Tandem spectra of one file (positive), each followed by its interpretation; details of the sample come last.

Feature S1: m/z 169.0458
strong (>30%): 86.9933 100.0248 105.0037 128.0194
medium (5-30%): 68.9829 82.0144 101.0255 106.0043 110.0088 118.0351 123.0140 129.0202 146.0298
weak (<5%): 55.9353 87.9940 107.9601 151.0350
Probably not a sample metabolite as such: magnesium adduct ion, MgC5H9N2O3+. Estimated probability 0.85. tR 1.2 min. CE 60.

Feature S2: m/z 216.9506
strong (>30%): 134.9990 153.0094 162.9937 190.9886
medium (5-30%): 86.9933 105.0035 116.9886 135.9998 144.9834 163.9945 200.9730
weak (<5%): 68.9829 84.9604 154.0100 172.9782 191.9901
Likely inorganic or metal-containing ion. A better scan would help confirm this. Estimated probability 0.78. tR 1.2 min. CE 60.

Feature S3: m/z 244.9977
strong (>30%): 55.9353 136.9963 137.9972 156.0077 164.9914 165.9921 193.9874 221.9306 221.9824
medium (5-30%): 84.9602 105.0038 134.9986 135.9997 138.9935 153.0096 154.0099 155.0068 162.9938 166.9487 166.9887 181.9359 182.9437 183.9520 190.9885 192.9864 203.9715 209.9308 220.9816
Likely inorganic or metal-containing ion. A better scan would help confirm this. Estimated probability 0.78. tR 1.2 min. CE 60.

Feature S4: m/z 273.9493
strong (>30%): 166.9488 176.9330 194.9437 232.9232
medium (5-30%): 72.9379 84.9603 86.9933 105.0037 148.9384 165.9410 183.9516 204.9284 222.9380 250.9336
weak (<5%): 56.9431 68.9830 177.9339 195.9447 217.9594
Likely inorganic or metal-containing ion. Estimated probability 0.80. tR 1.2 min. CE 60.

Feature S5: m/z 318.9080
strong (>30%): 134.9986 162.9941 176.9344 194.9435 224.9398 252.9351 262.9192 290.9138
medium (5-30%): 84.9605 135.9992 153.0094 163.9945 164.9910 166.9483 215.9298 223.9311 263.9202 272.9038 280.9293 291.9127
Likely inorganic or metal-containing ion. Estimated probability 0.80. tR 1.2 min. CE 60.

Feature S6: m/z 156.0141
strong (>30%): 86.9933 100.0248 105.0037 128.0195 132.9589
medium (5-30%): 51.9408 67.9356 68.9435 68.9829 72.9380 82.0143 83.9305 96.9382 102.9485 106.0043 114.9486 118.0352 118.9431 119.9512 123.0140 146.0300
Probably not a sample metabolite as such: magnesium adduct ion, MgC4H6NO4+. Estimated probability 0.90. tR 1.2 min. CE 60.

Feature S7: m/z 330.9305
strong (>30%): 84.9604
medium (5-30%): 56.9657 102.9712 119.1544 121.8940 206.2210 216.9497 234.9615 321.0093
Likely inorganic or metal-containing ion. Estimated probability 0.80. tR 1.3 min. CE 60.

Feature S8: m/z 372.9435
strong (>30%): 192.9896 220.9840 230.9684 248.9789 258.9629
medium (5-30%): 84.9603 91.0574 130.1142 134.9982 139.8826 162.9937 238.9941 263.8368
Likely inorganic or metal-containing ion. Estimated probability 0.80. tR 1.2 min. CE 60.

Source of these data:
Organism or sample type: Rattus norvegicus
Instrument: Thermo Q Exactive Orbitrap
Health: CCl4-induced liver fibrosis
Dose: 0.315 g/kg body weight
Time: 2 weeks
Treatment: Rhododendron molle extract
Material: feces
Sample: concentration: 0.315g/kg (body weight)
Dataset: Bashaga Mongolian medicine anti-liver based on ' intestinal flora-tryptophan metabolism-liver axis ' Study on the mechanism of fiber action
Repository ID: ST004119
